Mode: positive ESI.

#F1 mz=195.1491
1. 58.0655(9.2) (C3H8N+ (C8H11NO lost))
2. 89.0597(12.8)
3. 107.0855(4.5) (C8H11+ (C3H8N2O lost))
4. 113.9637(2.3)
5. 123.0913(3.7)
6. 124.0996(4.6)
7. 135.0439(25.8)
8. 135.0801(4.0)
9. 136.0473(7.1)
10. 138.0660(10.5)
11. 149.0960(3.6)
12. 149.1070(19.7) (C9H13N2+ (C2H6O lost))
13. 151.0867(13.7) (C8H11N2O+ (C3H8 lost))
14. 151.1229(100.0) (C9H15N2+ (C2H4O lost))
15. 152.1262(4.3)
16. 177.1042(7.5)
17. 177.1374(51.4)
18. 195.1491(92.1) (precursor)
Best ion formula, uncertain: C11H19N2O+. Eluted at 2.7 min.

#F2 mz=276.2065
1. 70.0654(1.8) (C4H8N+)
2. 84.9602(0.9)
3. 91.9145(1.4)
4. 96.0808(1.2) (C6H10N+ (C10H16N2O lost))
5. 112.0747(0.8)
6. 114.0913(4.5) (C6H12NO+ (C10H14N2 lost))
7. 121.0649(1.0) (C8H9O+ (C8H17N3 lost))
8. 137.1073(12.3) (C8H13N2+ (C8H13NO lost))
9. 140.1062(1.2) (C8H14NO+ (C8H12N2 lost))
10. 161.1073(1.8) (C10H13N2+ (C6H13NO lost))
11. 163.1230(20.7) (C10H15N2+ (C6H11NO lost))
12. 175.1238(1.2) (C11H15N2+ (C5H11NO lost))
13. 189.1388(9.9) (C12H17N2+ (C4H9NO lost))
14. 191.1542(9.3) (C12H19N2+ (C4H7NO lost))
15. 232.1805(3.3) (C14H22N3+ (C2H4O lost))
16. 259.1062(1.5)
17. 276.2065(100.0) (precursor)
Best ion formula, uncertain: C16H26N3O+. Eluted at 2.8 min.

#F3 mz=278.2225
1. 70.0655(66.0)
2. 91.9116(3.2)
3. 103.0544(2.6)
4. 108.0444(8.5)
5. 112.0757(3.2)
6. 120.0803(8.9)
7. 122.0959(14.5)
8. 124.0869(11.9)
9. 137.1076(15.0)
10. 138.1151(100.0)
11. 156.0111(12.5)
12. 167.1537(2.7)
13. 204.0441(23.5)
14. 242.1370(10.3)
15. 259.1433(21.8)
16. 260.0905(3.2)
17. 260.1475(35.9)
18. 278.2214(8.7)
Low-mass fragments fit 137.1076 C8H13N2+, 124.0869 C6H10N3+, 122.0959 C8H12N+, 120.0803 C8H10N+, 108.0444 C6H6NO+, 70.0655 C4H8N+. Often a marker: 70.0655 (proline immonium); isomers are possible. Eluted at 2.9 min.

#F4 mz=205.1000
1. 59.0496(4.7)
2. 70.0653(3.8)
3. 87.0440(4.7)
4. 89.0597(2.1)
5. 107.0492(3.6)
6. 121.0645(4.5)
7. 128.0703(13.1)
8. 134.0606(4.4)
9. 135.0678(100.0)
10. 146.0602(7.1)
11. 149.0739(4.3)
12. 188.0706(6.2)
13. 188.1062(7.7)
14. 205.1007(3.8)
The ion is C8H17N2O2S+. This scan alone may not settle the call. Some main peaks are unassigned, so the spectrum may be mixed. Eluted at 3.0 min.

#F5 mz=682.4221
1. 87.0441(13.7) (C4H7O2+)
2. 89.0597(100.0) (C4H9O2+)
3. 99.0440(2.1)
4. 101.0597(10.2) (C5H9O2+)
5. 107.0702(2.2)
6. 131.0703(3.4)
7. 133.0859(77.4) (C6H13O3+)
8. 134.0895(2.5)
9. 145.0859(7.8) (C7H13O3+)
10. 177.1123(18.7) (C8H17O4+)
11. 189.1121(3.2)
12. 195.1231(2.2)
13. 215.1281(2.2)
14. 221.1383(2.2)
15. 239.1494(2.6)
Likely formula C29H60O16 ([M+NH4]+, ion C29H64NO16+). Eluted at 3.0 min.
Ranked candidates for C29H60O16 [M+NH4]+: OCCOCCOCCOCCOCCOCCOCCOCC(O)COCCOCCOCCOCCOCCOCCO (in silico), p=9% | COC(O)COCCOCCOCCOCCOCCOCCOCCOCCOCCOCCOCCOCCOCCO, p=5% | OCCOCCOCCOCCOCCOCCOCC(O)CC(O)COCCOCCOCCOCCOCCOCCO (in silico), p=3% | other, p=83%

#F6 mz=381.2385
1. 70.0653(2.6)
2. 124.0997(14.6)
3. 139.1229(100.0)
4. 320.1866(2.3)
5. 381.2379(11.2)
Low-mass fragments fit 139.1229 C8H15N2+. Formula candidates: C20H33N2O5+, score 0.59. The first would be C20H32N2O5 as [M+H]+. Eluted at 3.0 min.

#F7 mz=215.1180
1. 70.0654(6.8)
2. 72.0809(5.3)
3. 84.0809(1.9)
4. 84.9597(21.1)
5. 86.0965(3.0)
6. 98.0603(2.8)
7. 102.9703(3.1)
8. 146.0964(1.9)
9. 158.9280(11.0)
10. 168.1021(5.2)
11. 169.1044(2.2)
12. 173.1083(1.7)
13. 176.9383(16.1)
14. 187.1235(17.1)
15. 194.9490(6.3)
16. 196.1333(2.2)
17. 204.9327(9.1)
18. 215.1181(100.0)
Best ion formula, uncertain: C13H15N2O+. Another ion of the same compound would help confirm this. Eluted at 3.0 min.

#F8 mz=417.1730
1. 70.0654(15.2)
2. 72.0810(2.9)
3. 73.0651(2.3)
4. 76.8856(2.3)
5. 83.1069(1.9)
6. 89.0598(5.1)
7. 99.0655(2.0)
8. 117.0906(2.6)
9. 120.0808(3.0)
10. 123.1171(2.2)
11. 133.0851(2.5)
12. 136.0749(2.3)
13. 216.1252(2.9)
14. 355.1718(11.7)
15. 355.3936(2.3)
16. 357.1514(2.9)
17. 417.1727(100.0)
Neutral losses: C2H4O2 to 357.1514. Low-mass fragments fit 123.1171 C9H15+, 120.0808 C8H10N+, 89.0598 C4H9O2+, 73.0651 C4H9O+, 72.0810 C4H10N+, 70.0654 C4H8N+. Often a marker: 120.0808 (phenylalanine immonium), 89.0598 (polyethylene glycol unit), 70.0654 (proline immonium); isomers are possible. Eluted at 3.1 min.

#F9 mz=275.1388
1. 82.0651(14.5) (C5H8N+ (C10H11NO3 lost))
2. 112.1324(2.6)
3. 118.9910(2.4)
4. 120.0811(5.3) (C8H10N+ (C7H9NO3 lost))
5. 121.0647(2.5)
6. 126.0910(2.2)
7. 135.0918(3.1)
8. 197.1073(100.0) (C13H13N2+ (C2H6O3 lost))
9. 198.1107(2.8)
10. 225.1019(55.0) (C14H13N2O+ (CH6O2 lost))
11. 229.1342(17.2) (C14H17N2O+ (CH2O2 lost))
12. 242.1043(4.1)
13. 257.1281(25.6) (C15H17N2O2+ (H2O lost))
14. 275.1387(54.2) (precursor)
Tentatively Terezine A, COc1nc(C(C)C)c(=O)[nH]c1C(O)c1ccccc1 (C15H18N2O3, [M+H]+). Eluted at 3.1 min.
Ranked candidates for C15H18N2O3 [M+H]+: Terezine A, COc1nc(C(C)C)c(=O)[nH]c1C(O)c1ccccc1, p=64% | Gallaecimonamide C, COC12CCCN1C(=O)C(Cc1ccccc1)NC2=O, p=3% | other, p=33%

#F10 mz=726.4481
1. 57.0340(2.2)
2. 70.0654(11.2)
3. 73.0652(2.1)
4. 87.0440(13.4) (C4H7O2+)
5. 89.0597(100.0) (C4H9O2+)
6. 101.0596(11.1) (C5H9O2+)
7. 133.0858(68.4) (C6H13O3+)
8. 145.0860(7.7) (C7H13O3+)
9. 177.1119(16.1) (C8H17O4+)
10. 215.1256(2.1)
Likely formula C31H64O17 ([M+NH4]+, ion C31H68NO17+). Eluted at 3.1 min.
Ranked candidates for C31H64O17 [M+NH4]+: OCCOCCOCCOCCOCCOCCOCCOCC(O)COCCOCCOCCOCCOCCOCCOCCO (in silico), p=7% | OCCOCCOCCOCCOCCOCCOCCOCCOCC(O)COCCOCCOCCOCCOCCOCCO (in silico), p=3% | other, p=90%

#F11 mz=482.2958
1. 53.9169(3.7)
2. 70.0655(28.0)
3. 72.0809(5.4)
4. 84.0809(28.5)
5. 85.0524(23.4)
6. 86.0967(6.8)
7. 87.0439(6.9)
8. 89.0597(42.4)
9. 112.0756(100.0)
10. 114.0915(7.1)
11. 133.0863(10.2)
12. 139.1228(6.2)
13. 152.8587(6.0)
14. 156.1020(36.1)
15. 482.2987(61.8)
Formula candidates: C22H44NO10+, score 0.83. Assuming C22H44NO10+: peaks explained: 156.1020 C8H14NO2+, 133.0863 C6H13O3+, 89.0597 C4H9O2+, 87.0439 C4H7O2+. Eluted at 3.1 min.

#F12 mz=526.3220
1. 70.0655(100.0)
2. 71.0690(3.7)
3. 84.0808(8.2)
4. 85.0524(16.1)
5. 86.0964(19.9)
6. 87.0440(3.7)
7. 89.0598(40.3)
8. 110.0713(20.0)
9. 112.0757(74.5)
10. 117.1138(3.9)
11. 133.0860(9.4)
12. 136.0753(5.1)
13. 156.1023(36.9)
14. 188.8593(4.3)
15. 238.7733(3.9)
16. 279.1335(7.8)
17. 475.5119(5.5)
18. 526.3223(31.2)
Low-mass fragments fit 156.1023 C8H14NO2+, 133.0860 C6H13O3+, 112.0757 C6H10NO+, 110.0713 C5H8N3+, 89.0598 C4H9O2+, 86.0964 C5H12N+, 84.0808 C5H10N+, 70.0655 C4H8N+. Often a marker: 110.0713 (histidine immonium), 89.0598 (polyethylene glycol unit), 86.0964 (leucine or isoleucine immonium); isomers are possible. Eluted at 3.2 min.

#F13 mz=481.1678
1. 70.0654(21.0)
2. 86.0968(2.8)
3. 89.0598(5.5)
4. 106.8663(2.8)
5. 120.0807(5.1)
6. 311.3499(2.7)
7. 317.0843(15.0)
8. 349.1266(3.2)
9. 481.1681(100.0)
Neutral losses: C5H8O4 to 349.1266. Low-mass fragments fit 120.0807 C8H10N+, 89.0598 C4H9O2+, 86.0968 C5H12N+, 70.0654 C4H8N+. Often a marker: 120.0807 (phenylalanine immonium), 89.0598 (polyethylene glycol unit), 70.0654 (proline immonium); isomers are possible. Eluted at 3.3 min.

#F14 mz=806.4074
1. 63.9644(3.2)
2. 70.0655(100.0) (C4H8N+)
3. 72.0809(4.6) (C4H10N+)
4. 93.8672(3.3)
5. 111.9328(3.5)
6. 120.0809(29.8) (C8H10N+)
7. 141.1026(5.9) (C7H13N2O+)
8. 169.0970(5.9) (C8H13N2O2+)
9. 203.2137(3.6)
10. 217.1335(17.5) (C13H17N2O+)
11. 219.1495(5.6) (C13H19N2O+)
12. 245.1123(88.4) (C10H17N2O5+)
13. 246.1136(4.1)
14. 247.1459(4.2)
15. 435.4899(3.9)
16. 489.2328(8.9)
17. 574.5853(4.6)
Likely CC(NC(=O)C(NC(=O)C(N)Cc1ccccc1)C(C)C)C(=O)N1CCCC1C(=O)NC(Cc1ccccc1)C(=O)N1CCCC1C(=O)NC(CCC(=O)O)C(=O)O or a close isomer (C41H55N7O10, [M+H]+). Class: Carboxylic acids and derivatives. Eluted at 3.4 min.
Ranked candidates for C41H55N7O10 [M+H]+: CC(NC(=O)C(NC(=O)C(N)Cc1ccccc1)C(C)C)C(=O)N1CCCC1C(=O)NC(Cc1ccccc1)C(=O)N1CCCC1C(=O)NC(CCC(=O)O)C(=O)O, p=73% | other, p=27%

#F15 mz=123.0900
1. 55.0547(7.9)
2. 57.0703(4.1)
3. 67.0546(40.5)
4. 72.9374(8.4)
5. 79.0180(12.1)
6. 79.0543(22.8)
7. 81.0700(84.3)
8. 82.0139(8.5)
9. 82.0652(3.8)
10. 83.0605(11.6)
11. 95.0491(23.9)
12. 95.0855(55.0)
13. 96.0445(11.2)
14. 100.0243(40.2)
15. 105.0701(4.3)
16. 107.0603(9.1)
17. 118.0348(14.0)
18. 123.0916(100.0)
Low-mass fragments fit 107.0603 C6H7N2+, 95.0855 C7H11+, 83.0605 C4H7N2+, 81.0700 C6H9+, 79.0543 C6H7+, 55.0547 C4H7+. Eluted at 3.5 min.

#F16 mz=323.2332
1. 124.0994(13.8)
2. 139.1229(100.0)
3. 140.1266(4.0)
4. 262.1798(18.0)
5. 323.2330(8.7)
Formula candidates: C18H31N2O3+, score 0.77. The first would be C18H30N2O3 as [M+H]+. Assuming C18H31N2O3+: fragments: 262.1798 C16H24NO2+, 139.1229 C8H15N2+. Eluted at 3.6 min.

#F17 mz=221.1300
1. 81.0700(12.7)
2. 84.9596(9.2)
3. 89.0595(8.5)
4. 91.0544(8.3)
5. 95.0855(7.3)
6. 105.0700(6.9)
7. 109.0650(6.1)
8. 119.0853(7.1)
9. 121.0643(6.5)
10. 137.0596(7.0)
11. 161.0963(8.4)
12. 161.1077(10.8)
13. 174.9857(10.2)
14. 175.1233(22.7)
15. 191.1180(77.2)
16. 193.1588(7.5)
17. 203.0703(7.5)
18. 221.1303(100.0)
Low-mass fragments fit 161.1077 C10H13N2+, 119.0853 C9H11+, 109.0650 C7H9O+, 105.0700 C8H9+, 95.0855 C7H11+, 91.0544 C7H7+, 89.0595 C4H9O2+, 81.0700 C6H9+. Eluted at 3.7 min.

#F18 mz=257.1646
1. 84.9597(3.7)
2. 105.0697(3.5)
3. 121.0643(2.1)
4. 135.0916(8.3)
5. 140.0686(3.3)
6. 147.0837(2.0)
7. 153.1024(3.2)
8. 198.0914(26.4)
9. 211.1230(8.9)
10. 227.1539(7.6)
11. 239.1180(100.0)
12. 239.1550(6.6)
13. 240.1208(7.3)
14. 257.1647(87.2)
Best ion formula, uncertain: C16H21N2O+. Eluted at 3.7 min.

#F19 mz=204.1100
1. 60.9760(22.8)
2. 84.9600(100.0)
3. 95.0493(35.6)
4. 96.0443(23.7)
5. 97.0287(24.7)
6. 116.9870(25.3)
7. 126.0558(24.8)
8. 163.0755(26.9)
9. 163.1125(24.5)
Low-mass fragments fit 96.0443 C5H6NO+, 95.0493 C6H7O+. Eluted at 3.7 min.

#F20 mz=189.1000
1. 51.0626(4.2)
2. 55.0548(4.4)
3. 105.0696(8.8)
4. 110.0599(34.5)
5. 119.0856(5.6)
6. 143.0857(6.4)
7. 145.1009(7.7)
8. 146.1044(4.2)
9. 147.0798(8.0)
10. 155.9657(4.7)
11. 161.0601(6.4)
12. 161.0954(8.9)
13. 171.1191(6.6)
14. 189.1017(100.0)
Low-mass fragments fit 145.1009 C11H13+, 119.0856 C9H11+, 110.0599 C6H8NO+, 105.0696 C8H9+, 55.0548 C4H7+. Eluted at 3.8 min.

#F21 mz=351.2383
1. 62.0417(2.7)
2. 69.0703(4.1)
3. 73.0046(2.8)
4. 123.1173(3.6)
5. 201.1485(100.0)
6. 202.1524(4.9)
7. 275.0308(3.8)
Formula candidates: C17H35O7+, score 0.49. Eluted at 3.8 min.

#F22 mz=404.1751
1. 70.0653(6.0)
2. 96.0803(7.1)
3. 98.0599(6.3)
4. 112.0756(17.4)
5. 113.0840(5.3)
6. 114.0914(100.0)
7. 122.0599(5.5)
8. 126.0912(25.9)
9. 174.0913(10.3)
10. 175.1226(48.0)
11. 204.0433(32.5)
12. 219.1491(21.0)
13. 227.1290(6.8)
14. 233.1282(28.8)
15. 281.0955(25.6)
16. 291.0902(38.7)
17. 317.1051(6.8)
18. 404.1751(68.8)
Low-mass fragments fit 126.0912 C7H12NO+, 122.0599 C7H8NO+, 114.0914 C6H12NO+, 112.0756 C6H10NO+, 98.0599 C5H8NO+, 96.0803 C6H10N+, 70.0653 C4H8N+. Eluted at 3.9 min.

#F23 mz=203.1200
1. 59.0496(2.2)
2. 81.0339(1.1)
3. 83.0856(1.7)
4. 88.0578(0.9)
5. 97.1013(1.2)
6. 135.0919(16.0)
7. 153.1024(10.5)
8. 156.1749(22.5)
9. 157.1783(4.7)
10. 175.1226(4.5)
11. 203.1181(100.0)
Low-mass fragments fit 135.0919 C8H11N2+, 97.1013 C7H13+, 83.0856 C6H11+, 59.0496 C3H7O+. Eluted at 3.9 min.

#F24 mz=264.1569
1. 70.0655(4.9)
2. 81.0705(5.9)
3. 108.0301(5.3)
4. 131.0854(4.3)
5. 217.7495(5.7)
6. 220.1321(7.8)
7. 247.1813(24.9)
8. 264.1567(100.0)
The ion is C13H23NNaO3+. Another ion of the same compound would help confirm this. Eluted at 3.9 min.

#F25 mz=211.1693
1. 57.0340(27.5) (C3H5O+ (C10H18O lost))
2. 67.0546(17.4) (C5H7+ (C8H16O2 lost))
3. 69.0702(9.3) (C5H9+ (C8H14O2 lost))
4. 71.0494(28.3) (C4H7O+ (C9H16O lost))
5. 81.0700(46.5) (C6H9+ (C7H14O2 lost))
6. 93.0698(10.6) (C7H9+ (C6H14O2 lost))
7. 95.0857(35.2) (C7H11+ (C6H12O2 lost))
8. 97.0652(11.0) (C6H9O+ (C7H14O lost))
9. 107.0857(18.8) (C8H11+ (C5H12O2 lost))
10. 109.0647(9.6) (C7H9O+ (C6H14O lost))
11. 109.1011(17.0) (C8H13+ (C5H10O2 lost))
12. 123.1170(18.0) (C9H15+ (C4H8O2 lost))
13. 139.1232(100.0)
14. 143.0819(10.3)
15. 151.1116(11.2) (C10H15O+ (C3H8O lost))
16. 183.0802(9.5)
17. 193.1221(9.0)
18. 211.1694(22.3) (precursor)
Best ion formula, uncertain: C13H23O2+. Eluted at 4.0 min.
Ranked candidates for C13H22O2 [M+H]+: Bornyl propanoate, CCC(=O)OC1CC2CCC1(C)C2(C)C, p=30% | 1,5-Dimethyl-1-vinylhex-4-enyl propionate, C=CC(C)(CCC=C(C)C)OC(=O)CC, p=20% | 2,2,5-trimethyl-6-(2-methylpropanoyl)cyclohexan-1-one, CC(C)C(=O)C1C(=O)C(C)(C)CCC1C, p=5% | other, p=45%

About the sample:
Species: Homo sapiens
MS platform: Q Exactive
Study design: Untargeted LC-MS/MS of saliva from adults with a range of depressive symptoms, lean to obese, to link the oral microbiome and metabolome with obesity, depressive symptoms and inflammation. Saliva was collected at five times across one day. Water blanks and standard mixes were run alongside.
Run details: extract: 80% methanol; material: saliva; time: 19:00 h
Study: SEED - Saliva Dataset
